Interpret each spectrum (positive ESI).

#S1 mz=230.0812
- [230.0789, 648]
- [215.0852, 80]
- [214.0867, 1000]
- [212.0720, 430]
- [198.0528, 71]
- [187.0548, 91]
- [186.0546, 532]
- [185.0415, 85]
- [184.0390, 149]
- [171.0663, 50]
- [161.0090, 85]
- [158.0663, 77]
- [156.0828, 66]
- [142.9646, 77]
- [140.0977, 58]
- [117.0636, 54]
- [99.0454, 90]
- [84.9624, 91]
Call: Neutral losses: C2H6O to 184.0390. Candidate ion formulas, none certain: C13H12NO3+ (score 0.94, explains 47%). The first would be C13H11NO3 as [M+H]+. If C13H12NO3+: assigned ions: 212.0720 C13H10NO2+, 186.0546 C11H8NO2+, 184.0390 C11H6NO2+, 99.0454 C5H7O2+. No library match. tR 157 s.

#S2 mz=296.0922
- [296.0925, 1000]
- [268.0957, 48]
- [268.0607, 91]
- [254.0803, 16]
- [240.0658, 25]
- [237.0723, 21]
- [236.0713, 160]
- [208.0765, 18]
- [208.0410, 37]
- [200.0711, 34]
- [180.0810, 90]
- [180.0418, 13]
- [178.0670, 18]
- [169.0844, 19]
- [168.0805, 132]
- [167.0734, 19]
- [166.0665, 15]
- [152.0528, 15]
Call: Tentative composition C17H14NO4+. tR 161 s.
Peak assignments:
  166.0665 = C12H8N+
  167.0734 = C12H9N+•
  168.0805 = C12H10N+
  180.0810 = C13H10N+
  200.0711 = C12H10NO2+ (loss of C5H4O2)
  208.0765 = C14H10NO+ (loss of C3H4O3)
  236.0713 = C15H10NO2+ (loss of C2H4O2)
  240.0658 = C14H10NO3+ (loss of C3H4O)
  254.0803 = C15H12NO3+ (loss of C2H2O)
  268.0607 = C15H10NO4+ (loss of C2H4)
  268.0957 = C16H14NO3+ (loss of CO)
  296.0925 = C17H14NO4+ (precursor)

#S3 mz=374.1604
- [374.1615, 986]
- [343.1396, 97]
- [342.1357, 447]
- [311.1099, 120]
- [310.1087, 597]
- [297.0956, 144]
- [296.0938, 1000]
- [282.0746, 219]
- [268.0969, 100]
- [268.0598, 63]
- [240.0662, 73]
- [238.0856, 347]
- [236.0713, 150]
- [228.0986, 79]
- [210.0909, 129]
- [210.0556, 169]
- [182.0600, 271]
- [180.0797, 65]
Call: C20H24NO6+; most likely C20H23NO6 as [M+H]+. No structure assigned. tR 174 s.
Peak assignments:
  180.0797 = C13H10N+
  182.0600 = C12H8NO+
  210.0556 = C13H8NO2+
  210.0909 = C14H12NO+
  238.0856 = C15H12NO2+
  240.0662 = C14H10NO3+
  268.0969 = C16H14NO3+
  296.0938 = C17H14NO4+ (loss of C3H10O2)
  310.1087 = C18H16NO4+ (loss of C2H8O2)
  342.1357 = C19H20NO5+ (loss of CH4O)
  374.1615 = C20H24NO6+ (precursor)

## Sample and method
MS platform: maXis
Sample: run type: pooled QC
Study: CMI - UVA Fecal Metabolomics 10.11.2018
Tags: CMI, GNPS, Fecal, Metabolomics
MassIVE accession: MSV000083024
